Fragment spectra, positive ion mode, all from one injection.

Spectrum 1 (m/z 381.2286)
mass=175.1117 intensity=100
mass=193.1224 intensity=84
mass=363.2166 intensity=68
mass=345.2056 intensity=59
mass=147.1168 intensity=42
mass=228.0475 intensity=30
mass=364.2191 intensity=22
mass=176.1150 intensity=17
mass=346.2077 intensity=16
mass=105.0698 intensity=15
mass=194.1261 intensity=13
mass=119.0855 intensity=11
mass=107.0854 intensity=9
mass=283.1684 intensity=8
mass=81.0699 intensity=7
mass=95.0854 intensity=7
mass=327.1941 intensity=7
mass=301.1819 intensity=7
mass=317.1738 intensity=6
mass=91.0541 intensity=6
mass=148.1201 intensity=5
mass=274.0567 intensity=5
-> Ion C21H33O6+, likely [M+H]+ of C21H32O6; structure open. Retention time: 189 s.
Fragment ions: 81.0699 = C6H9+ | 91.0541 = C7H7+ | 95.0854 = C7H11+ | 105.0698 = C8H9+ | 107.0854 = C8H11+ | 119.0855 = C9H11+ | 147.1168 = C11H15+ | 175.1117 = C12H15O+ | 193.1224 = C12H17O2+ | 283.1684 = C19H23O2+ loss of C2H10O4 | 301.1819 = C19H25O3+ loss of C2H8O3 | 317.1738 = C19H25O4+ loss of C2H8O2 | 327.1941 = C21H27O3+ loss of 3 H2O | 345.2056 = C21H29O4+ loss of 2 H2O | 363.2166 = C21H31O5+ loss of H2O

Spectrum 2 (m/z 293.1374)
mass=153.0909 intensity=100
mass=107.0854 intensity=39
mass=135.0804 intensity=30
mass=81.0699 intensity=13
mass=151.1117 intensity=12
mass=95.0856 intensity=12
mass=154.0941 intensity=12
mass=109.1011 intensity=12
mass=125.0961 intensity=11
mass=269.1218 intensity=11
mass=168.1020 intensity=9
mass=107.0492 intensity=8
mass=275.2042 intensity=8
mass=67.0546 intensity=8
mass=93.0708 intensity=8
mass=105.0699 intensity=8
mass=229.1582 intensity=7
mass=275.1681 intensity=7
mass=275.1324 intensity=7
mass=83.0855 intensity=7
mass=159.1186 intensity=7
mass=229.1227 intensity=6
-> Ion C16H21O5+, likely [M+H]+ of C16H20O5; structure open. Retention time: 189 s.
Fragment ions: 67.0546 = C5H7+ | 81.0699 = C6H9+ | 83.0855 = C6H11+ | 93.0708 = C7H9+ | 95.0856 = C7H11+ | 105.0699 = C8H9+ | 107.0492 = C7H7O+ | 107.0854 = C8H11+ | 109.1011 = C8H13+ | 125.0961 = C8H13O+ | 135.0804 = C9H11O+ | 151.1117 = C10H15O+ | 153.0909 = C9H13O2+ | 229.1227 = C15H17O2+ loss of CH2O2 + H2O

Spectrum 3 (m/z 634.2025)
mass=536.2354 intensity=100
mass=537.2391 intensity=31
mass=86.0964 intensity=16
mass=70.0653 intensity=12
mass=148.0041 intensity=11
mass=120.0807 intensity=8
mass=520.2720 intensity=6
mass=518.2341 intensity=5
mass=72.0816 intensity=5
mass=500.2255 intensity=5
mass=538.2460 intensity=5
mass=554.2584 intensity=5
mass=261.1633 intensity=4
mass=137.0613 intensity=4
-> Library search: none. Formula: undetermined. Low-mass fragments fit 120.0807 C8H10N+, 86.0964 C5H12N+, 72.0816 C4H10N+, 70.0653 C4H8N+. Often a marker: 86.0964 (leucine or isoleucine immonium); isomers are possible. Retention time: 190 s.

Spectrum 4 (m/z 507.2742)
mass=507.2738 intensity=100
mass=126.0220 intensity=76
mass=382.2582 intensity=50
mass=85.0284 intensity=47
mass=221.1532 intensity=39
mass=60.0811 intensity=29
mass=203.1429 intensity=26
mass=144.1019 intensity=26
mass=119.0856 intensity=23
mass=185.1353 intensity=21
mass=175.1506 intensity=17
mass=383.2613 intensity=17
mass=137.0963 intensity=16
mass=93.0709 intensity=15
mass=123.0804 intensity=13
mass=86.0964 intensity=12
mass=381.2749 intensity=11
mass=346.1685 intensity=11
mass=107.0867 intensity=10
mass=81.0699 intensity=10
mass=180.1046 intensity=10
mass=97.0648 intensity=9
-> Ion C23H43N2O8S+, likely [M+H]+ of C23H42N2O8S; structure open. Retention time: 190 s.
Fragment ions: 60.0811 = C3H10N+ | 81.0699 = C6H9+ | 85.0284 = C4H5O2+ | 86.0964 = C5H12N+ | 93.0709 = C7H9+ | 97.0648 = C6H9O+ | 107.0867 = C8H11+ | 119.0856 = C9H11+ | 123.0804 = C8H11O+ | 126.0220 = C2H8NO3S+ | 137.0963 = C9H13O+ | 144.1019 = C7H14NO2+ | 175.1506 = C10H23S+ | 180.1046 = C7H18NO2S+ | 185.1353 = C11H21S+ | 203.1429 = C14H19O+ | 221.1532 = C14H21O2+ | 346.1685 = C16H28NO5S+ | 381.2749 = C21H37N2O4+ | 382.2582 = C21H36NO5+ | 507.2738 = C23H43N2O8S+ precursor
Candidates for C23H42N2O8S [M+H]+, with the chance of each: C[N+](C)(C)CC(CC(=O)[O-])OC(=O)CCCCCCCC=CCCCC(=O)NCCS(=O)(=O)O (in silico) (0.11) | not listed (0.89)

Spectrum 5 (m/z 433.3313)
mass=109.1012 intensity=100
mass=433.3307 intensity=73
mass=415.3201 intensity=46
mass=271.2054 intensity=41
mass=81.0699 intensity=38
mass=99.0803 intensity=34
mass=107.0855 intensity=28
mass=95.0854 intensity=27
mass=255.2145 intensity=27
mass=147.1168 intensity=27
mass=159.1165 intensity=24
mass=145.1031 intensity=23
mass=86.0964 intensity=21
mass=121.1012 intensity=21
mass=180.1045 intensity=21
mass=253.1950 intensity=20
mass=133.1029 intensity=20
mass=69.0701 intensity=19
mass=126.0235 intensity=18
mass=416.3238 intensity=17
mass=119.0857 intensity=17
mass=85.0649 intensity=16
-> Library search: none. Formula: undetermined. Neutral losses: H2O to 415.3201. Low-mass fragments fit 159.1165 C12H15+, 147.1168 C11H15+, 121.1012 C9H13+, 119.0857 C9H11+, 109.1012 C8H13+, 107.0855 C8H11+, 95.0854 C7H11+, 86.0964 C5H12N+, 81.0699 C6H9+, 69.0701 C5H9+. Often a marker: 86.0964 (leucine or isoleucine immonium); isomers are possible. Retention time: 191 s.

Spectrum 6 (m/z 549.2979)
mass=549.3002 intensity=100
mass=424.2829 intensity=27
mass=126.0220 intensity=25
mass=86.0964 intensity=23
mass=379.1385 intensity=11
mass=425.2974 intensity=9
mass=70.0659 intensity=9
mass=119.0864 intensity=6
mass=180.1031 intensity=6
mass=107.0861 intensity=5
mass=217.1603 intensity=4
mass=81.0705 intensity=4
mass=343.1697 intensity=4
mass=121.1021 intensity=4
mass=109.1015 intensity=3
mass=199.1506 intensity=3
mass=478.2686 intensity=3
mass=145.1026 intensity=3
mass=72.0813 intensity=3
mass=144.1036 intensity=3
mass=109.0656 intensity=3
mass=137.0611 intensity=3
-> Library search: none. Formula: undetermined. Low-mass fragments fit 121.1021 C9H13+, 119.0864 C9H11+, 109.1015 C8H13+, 109.0656 C7H9O+, 107.0861 C8H11+, 86.0964 C5H12N+, 81.0705 C6H9+, 72.0813 C4H10N+, 70.0659 C4H8N+. Often a marker: 86.0964 (leucine or isoleucine immonium), 70.0659 (proline immonium); isomers are possible. Retention time: 191 s.

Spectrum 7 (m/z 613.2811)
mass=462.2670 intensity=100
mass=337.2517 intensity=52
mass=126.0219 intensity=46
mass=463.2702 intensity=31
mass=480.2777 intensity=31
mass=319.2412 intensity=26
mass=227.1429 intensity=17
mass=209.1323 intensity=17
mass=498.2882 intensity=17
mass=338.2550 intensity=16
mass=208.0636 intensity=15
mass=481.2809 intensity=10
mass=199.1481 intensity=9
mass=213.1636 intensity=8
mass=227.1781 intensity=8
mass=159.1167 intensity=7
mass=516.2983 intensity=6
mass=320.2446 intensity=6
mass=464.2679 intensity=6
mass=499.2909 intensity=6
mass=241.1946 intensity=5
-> [M+NH4]+ of C26H45NO10S2; a weak lead is 3-Sulfocholyltaurine, CC(CCC(=O)NCCS(=O)(=O)O)C1CCC2C3C(O)CC4CC(OS(=O)(=O)O)CCC4(C)C3CC(O)C12C or something close to it. Class: Steroids and steroid derivatives. Retention time: 192 s.
Fragment ions: 126.0219 = C2H8NO3S+ | 159.1167 = C12H15+ | 199.1481 = C15H19+ | 208.0636 = C7H14NO4S+ | 213.1636 = C16H21+ | 227.1429 = C16H19O+ | 227.1781 = C17H23+ | 241.1946 = C18H25+ | 462.2670 = C22H40NO9+ | 464.2679 = C22H42NO7S+ | 498.2882 = C23H48NO6S2+ | 516.2983 = C26H46NO7S+ loss of H3NO3S
Candidates for C26H45NO10S2 [M+NH4]+, with the chance of each: 3-Sulfocholyltaurine, CC(CCC(=O)NCCS(=O)(=O)O)C1CCC2C3C(O)CC4CC(OS(=O)(=O)O)CCC4(C)C3CC(O)C12C (0.28) | CC(CCC(=O)NCCS(=O)(=O)O)C1CCC2C3C(OS(=O)(=O)O)CC4CC(O)CCC4(C)C3CC(O)C12C (0.14) | CC(CCC(=O)NCCS(=O)(=O)O)C1CCC2C3C(O)CC4CC(O)CCC4(C)C3CC(OS(=O)(=O)O)C12C (in silico) (0.03) | not listed (0.55)

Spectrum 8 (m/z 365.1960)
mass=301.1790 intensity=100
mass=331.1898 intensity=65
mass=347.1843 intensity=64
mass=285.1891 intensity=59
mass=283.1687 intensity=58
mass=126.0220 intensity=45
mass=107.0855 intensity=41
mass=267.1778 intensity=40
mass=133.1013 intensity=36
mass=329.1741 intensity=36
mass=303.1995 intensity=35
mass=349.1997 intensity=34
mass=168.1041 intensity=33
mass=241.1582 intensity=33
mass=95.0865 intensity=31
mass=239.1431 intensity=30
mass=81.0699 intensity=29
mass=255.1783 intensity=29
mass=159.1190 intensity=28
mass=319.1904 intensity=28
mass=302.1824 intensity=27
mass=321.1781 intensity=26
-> Ion C20H29O6+, likely [M+H]+ of C20H28O6; structure open. Retention time: 192 s.
Fragment ions: 81.0699 = C6H9+ | 95.0865 = C7H11+ | 107.0855 = C8H11+ | 133.1013 = C10H13+ | 239.1431 = C17H19O+ | 241.1582 = C17H21O+ | 283.1687 = C19H23O2+ loss of CH6O4 | 301.1790 = C19H25O3+ loss of CH2O2 + H2O | 319.1904 = C19H27O4+ loss of CH2O2 | 329.1741 = C20H25O4+ loss of 2 H2O | 347.1843 = C20H27O5+ loss of H2O

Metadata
Organism: Mus musculus
Instrument: Q-Exactive
Study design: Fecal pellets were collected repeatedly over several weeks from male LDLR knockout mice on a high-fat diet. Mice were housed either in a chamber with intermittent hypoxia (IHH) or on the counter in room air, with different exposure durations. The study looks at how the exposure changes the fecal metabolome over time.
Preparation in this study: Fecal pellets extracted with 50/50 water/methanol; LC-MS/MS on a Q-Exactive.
Sample metadata: latitude and longitude as deposited: 32.84 N, 117.26 W; genotype: LDLR knockout; material: feces; time: collection 6; extract: 50/50 water/methanol; treatment: intermittent hypoxia (IHH); medium: high-fat diet; cage: 10; dose: 4 weeks; setting: In chamber
Study: Mouse Fecal Metabolites
Tags: Mouse, Fecal, Feces
